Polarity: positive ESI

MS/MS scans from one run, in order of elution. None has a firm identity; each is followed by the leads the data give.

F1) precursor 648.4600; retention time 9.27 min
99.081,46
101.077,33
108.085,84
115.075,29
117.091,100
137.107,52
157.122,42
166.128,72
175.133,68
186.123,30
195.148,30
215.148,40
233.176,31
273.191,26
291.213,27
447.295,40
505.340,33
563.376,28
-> Small ions: 157.122 C9H17O2+, 137.107 C8H13N2+, 117.091 C6H13O2+, 115.075 C6H11O2+. No confident formula. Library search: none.

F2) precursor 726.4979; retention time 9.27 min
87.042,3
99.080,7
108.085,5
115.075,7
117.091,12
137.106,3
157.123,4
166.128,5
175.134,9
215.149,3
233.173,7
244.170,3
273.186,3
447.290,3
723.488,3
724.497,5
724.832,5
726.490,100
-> Small ions: 115.075 C6H11O2+, 99.080 C6H11O+. No confident formula. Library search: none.

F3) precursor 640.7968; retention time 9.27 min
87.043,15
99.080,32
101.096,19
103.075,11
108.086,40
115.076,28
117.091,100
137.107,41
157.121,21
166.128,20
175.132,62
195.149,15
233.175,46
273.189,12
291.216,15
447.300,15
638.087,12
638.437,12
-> Small ions: 137.107 C8H13N2+, 117.091 C6H13O2+, 103.075 C5H11O2+, 101.096 C6H13O+, 99.080 C6H11O+. No confident formula. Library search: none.

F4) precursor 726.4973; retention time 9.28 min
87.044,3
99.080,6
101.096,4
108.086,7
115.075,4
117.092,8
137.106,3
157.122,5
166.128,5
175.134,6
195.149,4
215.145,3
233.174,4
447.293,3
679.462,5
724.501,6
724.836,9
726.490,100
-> Small ions: 157.122 C9H17O2+, 115.075 C6H11O2+, 101.096 C6H13O+, 99.080 C6H11O+, 87.044 C4H7O2+. No confident formula. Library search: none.

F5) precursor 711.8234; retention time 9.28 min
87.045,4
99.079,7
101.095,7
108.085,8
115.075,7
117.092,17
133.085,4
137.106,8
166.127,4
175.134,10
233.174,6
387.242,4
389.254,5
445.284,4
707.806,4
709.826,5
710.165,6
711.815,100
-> Small ions: 101.095 C6H13O+. No confident formula. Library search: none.

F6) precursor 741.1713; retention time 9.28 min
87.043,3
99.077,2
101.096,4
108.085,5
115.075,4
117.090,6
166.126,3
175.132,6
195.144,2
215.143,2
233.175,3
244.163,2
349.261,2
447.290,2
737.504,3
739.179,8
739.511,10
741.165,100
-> Small ions: 117.090 C6H13O2+, 101.096 C6H13O+, 87.043 C4H7O2+. No confident formula. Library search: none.

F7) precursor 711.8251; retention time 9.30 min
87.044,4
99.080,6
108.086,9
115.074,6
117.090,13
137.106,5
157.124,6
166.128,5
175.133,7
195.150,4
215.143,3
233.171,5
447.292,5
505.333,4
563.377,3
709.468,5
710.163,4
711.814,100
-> Small ions: 117.090 C6H13O2+, 99.080 C6H11O+, 87.044 C4H7O2+. No confident formula. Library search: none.

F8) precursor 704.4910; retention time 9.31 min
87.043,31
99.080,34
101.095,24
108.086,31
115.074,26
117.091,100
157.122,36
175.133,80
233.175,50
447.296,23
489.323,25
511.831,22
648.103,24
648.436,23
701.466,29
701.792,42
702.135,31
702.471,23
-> Small ions: 157.122 C9H17O2+, 117.091 C6H13O2+, 99.080 C6H11O+. No confident formula. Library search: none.
